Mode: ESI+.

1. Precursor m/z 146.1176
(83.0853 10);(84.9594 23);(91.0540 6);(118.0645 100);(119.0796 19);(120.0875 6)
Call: Ion formula probably C7H16NO2+. Retention 266 s.

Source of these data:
Organism: Mus musculus
Acquired on: Q Exactive HF
Study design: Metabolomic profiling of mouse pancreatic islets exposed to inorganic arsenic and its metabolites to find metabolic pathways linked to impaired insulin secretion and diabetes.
Sample metadata: material: pancreatic islets
Title: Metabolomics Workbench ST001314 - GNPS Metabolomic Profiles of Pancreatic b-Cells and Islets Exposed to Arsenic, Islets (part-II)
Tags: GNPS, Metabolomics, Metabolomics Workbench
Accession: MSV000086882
